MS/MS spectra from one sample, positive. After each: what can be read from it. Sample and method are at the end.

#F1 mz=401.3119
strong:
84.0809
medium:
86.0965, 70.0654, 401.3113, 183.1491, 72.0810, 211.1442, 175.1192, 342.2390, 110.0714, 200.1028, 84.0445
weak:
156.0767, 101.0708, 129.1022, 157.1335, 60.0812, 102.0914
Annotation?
Fragment formulas: 183.1491 C10H19N2O+, 86.0965 C5H12N+, 84.0809 C5H10N+, 70.0654 C4H8N+. Tentative composition C20H41N4O4+. Eluted at 0.6 min.

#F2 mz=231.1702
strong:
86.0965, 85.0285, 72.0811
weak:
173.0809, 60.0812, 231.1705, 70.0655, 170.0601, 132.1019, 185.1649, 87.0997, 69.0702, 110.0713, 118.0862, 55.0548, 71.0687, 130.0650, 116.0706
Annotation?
Assigned ions: 86.0965 C5H12N+, 85.0285 C4H5O2+, 72.0811 C4H10N+, 60.0812 C3H10N+. Likely formula C11H22N2O3 ([M+H]+, ion C11H23N2O3+). Class: Carboxylic acids and derivatives. Eluted at 0.6 min.
Ranked candidates for C11H22N2O3 [M+H]+: H-Ile-Val-OH, CCC(C)C(N)C(=O)NC(C(=O)O)C(C)C: 0.11 | Leucylvaline, CC(C)CC(N)C(=O)NC(C(=O)O)C(C)C: 0.05 | none of these: 0.84

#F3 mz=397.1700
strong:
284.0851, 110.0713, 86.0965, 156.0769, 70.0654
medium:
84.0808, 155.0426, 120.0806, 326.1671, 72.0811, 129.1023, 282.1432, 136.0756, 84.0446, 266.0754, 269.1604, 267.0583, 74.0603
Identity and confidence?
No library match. No confident formula. Low-mass fragments fit 156.0769 C6H10N3O2+, 136.0756 C8H10NO+, 120.0806 C8H10N+, 110.0713 C5H8N3+, 86.0965 C5H12N+, 84.0808 C5H10N+, 72.0811 C4H10N+, 70.0654 C4H8N+. Eluted at 0.6 min.

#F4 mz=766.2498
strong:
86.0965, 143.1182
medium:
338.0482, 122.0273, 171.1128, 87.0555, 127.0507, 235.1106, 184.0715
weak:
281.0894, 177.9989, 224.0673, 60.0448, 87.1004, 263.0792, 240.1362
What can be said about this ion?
Peaks explained: 143.1182 C7H15N2O+, 86.0965 C5H12N+. Tentative composition C27H44N9O13S2+. Eluted at 0.6 min.

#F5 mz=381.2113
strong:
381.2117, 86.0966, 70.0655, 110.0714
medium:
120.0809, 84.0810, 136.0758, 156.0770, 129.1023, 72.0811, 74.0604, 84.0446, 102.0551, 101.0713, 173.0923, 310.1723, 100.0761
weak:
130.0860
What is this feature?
Likely formula C16H30N4O5 ([M+Na]+, ion C16H30N4NaO5+). Another ion of the same compound would help confirm this. Eluted at 0.6 min.

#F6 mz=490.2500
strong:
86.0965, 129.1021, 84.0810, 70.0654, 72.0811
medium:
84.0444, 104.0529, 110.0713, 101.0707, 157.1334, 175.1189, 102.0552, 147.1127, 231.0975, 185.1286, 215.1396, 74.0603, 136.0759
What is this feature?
Tentative composition C20H36N5O9+. This scan alone may not settle the call. Eluted at 0.6 min.

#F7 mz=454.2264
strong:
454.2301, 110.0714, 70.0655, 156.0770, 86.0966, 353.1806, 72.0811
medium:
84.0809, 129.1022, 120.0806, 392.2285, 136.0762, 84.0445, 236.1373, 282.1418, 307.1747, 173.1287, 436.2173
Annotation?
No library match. No confident formula. Losses from the precursor: H2O to 436.2173. Low-mass fragments fit 156.0770 C6H10N3O2+, 136.0762 C8H10NO+, 120.0806 C8H10N+, 110.0714 C5H8N3+, 86.0966 C5H12N+, 84.0809 C5H10N+, 72.0811 C4H10N+, 70.0655 C4H8N+. Eluted at 0.6 min.

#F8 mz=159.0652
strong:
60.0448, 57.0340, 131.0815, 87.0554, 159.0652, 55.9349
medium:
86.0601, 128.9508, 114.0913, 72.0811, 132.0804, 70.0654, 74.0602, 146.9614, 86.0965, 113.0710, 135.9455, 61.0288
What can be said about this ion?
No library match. No confident formula. Low-mass fragments fit 113.0710 C5H9N2O+, 87.0554 C3H7N2O+, 86.0601 C4H8NO+, 61.0288 C2H5O2+, 57.0340 C3H5O+. Eluted at 0.6 min.

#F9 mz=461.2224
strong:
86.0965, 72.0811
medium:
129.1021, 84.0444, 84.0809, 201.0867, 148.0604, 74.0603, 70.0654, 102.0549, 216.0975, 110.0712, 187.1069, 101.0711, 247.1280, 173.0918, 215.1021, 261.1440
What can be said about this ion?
Likely formula C19H32N4O9 ([M+H]+, ion C19H33N4O9+). This scan alone may not settle the call. Eluted at 0.6 min.

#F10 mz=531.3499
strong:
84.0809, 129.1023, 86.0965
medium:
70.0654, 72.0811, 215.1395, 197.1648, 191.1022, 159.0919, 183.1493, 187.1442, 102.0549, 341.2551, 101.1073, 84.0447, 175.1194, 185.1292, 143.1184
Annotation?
Assigned ions: 86.0965 C5H12N+, 84.0809 C5H10N+, 70.0654 C4H8N+. Likely formula C24H46N6O7 ([M+H]+, ion C24H47N6O7+). Eluted at 0.5 min.

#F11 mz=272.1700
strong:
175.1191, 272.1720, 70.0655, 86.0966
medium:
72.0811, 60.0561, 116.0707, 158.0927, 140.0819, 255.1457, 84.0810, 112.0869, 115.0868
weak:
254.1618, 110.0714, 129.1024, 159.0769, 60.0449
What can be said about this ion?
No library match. No confident formula. Low-mass fragments fit 158.0927 C6H12N3O2+, 140.0819 C6H10N3O+, 115.0868 C5H11N2O+, 112.0869 C5H10N3+, 86.0966 C5H12N+, 84.0810 C5H10N+, 72.0811 C4H10N+, 70.0655 C4H8N+. Eluted at 0.5 min.

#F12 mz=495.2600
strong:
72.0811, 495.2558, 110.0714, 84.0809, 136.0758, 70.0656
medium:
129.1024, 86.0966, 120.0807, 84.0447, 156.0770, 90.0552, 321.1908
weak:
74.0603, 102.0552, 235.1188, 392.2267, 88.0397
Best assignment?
Tentative composition C22H40KN4O6+. Another ion of the same compound would help confirm this. Eluted at 0.6 min.

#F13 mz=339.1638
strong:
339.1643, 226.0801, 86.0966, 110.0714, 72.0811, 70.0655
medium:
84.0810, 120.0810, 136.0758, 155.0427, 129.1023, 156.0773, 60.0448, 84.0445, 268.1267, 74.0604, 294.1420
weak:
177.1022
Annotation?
Tentative composition C13H24N4NaO5+. Eluted at 0.6 min.

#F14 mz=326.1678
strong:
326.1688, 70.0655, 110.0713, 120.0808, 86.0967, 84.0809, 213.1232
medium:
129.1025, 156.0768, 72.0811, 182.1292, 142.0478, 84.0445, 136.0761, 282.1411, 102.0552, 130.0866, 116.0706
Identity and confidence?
Likely formula C13H25N3O5 ([M+Na]+, ion C13H25N3NaO5+). This scan alone may not settle the call. Eluted at 0.6 min.

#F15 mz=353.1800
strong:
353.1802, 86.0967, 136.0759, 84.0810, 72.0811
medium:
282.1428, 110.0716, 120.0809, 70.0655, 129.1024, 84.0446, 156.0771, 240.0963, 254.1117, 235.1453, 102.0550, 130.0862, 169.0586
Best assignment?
Likely formula C14H26N4O5 ([M+Na]+, ion C14H26N4NaO5+). Another ion of the same compound would help confirm this. Eluted at 0.6 min.

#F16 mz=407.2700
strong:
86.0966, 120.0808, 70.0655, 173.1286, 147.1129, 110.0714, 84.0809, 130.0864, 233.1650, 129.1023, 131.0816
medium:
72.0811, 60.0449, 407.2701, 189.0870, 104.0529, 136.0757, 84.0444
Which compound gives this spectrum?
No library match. Candidate ion formulas, none certain: C26H35N2O2+, score 0.10. Low-mass fragments fit 173.1286 C8H17N2O2+, 147.1129 C6H15N2O2+, 130.0864 C6H12NO2+, 120.0808 C8H10N+, 110.0714 C5H8N3+, 86.0966 C5H12N+, 84.0809 C5H10N+, 70.0655 C4H8N+. Eluted at 0.6 min.

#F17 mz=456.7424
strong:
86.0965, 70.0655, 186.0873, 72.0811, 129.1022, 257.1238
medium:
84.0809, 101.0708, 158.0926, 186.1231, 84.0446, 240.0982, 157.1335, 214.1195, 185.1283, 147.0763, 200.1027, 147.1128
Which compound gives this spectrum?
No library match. No confident formula. Low-mass fragments fit 158.0926 C6H12N3O2+, 157.1335 C8H17N2O+, 101.0708 C4H9N2O+, 86.0965 C5H12N+, 84.0809 C5H10N+, 84.0446 C4H6NO+, 72.0811 C4H10N+, 70.0655 C4H8N+. Eluted at 0.7 min.

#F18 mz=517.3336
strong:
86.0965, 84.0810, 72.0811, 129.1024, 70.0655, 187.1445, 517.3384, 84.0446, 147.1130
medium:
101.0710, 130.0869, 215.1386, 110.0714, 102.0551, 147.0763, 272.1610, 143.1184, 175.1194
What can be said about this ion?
Main product ions: 86.0965 C5H12N+, 84.0810 C5H10N+, 72.0811 C4H10N+, 70.0655 C4H8N+. Tentative composition C23H45N6O7+. Eluted at 0.6 min.

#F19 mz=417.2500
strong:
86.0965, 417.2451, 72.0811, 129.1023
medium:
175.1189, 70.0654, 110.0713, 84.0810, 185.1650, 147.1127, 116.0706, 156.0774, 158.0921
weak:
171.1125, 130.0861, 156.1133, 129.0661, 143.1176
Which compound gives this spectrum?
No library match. Candidate ion formulas, none certain: C22H33N4O4+, score 0.47. Low-mass fragments fit 158.0921 C6H12N3O2+, 147.1127 C6H15N2O2+, 116.0706 C5H10NO2+, 110.0713 C5H8N3+, 86.0965 C5H12N+, 84.0810 C5H10N+, 72.0811 C4H10N+, 70.0654 C4H8N+. Eluted at 0.6 min.

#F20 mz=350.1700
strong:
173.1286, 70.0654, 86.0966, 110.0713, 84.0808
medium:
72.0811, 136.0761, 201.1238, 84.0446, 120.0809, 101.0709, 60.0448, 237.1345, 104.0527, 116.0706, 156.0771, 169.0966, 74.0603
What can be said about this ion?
Tentative composition C17H24N3O5+. This scan alone may not settle the call. Eluted at 0.7 min.
Ranked candidates for C17H23N3O5 [M+H]+: Pro-Tyr-Ala, CC(NC(=O)C(Cc1ccc(O)cc1)NC(=O)C1CCCN1)C(=O)O: 0.35 | none of these: 0.65

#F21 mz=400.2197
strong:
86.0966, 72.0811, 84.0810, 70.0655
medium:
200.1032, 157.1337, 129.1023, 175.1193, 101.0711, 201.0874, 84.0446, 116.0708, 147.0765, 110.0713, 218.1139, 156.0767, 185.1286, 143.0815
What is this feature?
Likely formula C17H29N5O6 ([M+H]+, ion C17H30N5O6+). This scan alone may not settle the call. Eluted at 0.6 min.

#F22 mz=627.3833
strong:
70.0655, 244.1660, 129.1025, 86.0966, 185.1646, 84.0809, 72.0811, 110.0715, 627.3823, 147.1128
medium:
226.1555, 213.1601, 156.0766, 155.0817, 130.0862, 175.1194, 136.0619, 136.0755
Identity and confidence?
Assigned ions: 244.1660 C11H22N3O3+, 70.0655 C4H8N+. Likely formula C28H50N8O8 ([M+H]+, ion C28H51N8O8+). Eluted at 0.5 min.

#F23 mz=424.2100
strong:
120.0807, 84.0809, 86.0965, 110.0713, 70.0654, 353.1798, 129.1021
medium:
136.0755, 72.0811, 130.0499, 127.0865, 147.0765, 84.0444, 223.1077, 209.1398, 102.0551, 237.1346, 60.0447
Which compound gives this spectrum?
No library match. No confident formula. Low-mass fragments fit 130.0499 C5H8NO3+, 127.0865 C6H11N2O+, 120.0807 C8H10N+, 110.0713 C5H8N3+, 86.0965 C5H12N+, 84.0809 C5H10N+, 72.0811 C4H10N+, 70.0654 C4H8N+. Eluted at 0.6 min.

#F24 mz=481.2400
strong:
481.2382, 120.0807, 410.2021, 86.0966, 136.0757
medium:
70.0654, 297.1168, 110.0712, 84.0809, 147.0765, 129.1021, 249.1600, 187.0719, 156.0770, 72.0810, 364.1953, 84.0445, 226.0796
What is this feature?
Tentative composition C19H34N6NaO7+. Another ion of the same compound would help confirm this. Eluted at 0.7 min.

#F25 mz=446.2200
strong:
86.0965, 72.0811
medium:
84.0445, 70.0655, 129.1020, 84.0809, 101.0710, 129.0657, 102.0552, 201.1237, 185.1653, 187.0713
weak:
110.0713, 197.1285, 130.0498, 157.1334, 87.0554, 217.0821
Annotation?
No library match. No confident formula. Low-mass fragments fit 129.0657 C5H9N2O2+, 102.0552 C4H8NO2+, 101.0710 C4H9N2O+, 86.0965 C5H12N+, 84.0809 C5H10N+, 84.0445 C4H6NO+, 72.0811 C4H10N+, 70.0655 C4H8N+. Eluted at 0.6 min.

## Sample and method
Organism: Mus musculus
Acquired on: Q Exactive
Preparation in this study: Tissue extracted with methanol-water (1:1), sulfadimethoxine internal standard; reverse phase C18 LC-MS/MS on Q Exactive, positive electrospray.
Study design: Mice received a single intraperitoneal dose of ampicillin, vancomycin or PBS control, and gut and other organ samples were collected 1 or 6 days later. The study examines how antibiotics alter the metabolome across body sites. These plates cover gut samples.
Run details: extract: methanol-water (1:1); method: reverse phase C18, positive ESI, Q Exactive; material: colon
Study: ABX 3D Mouse Plates 1-16
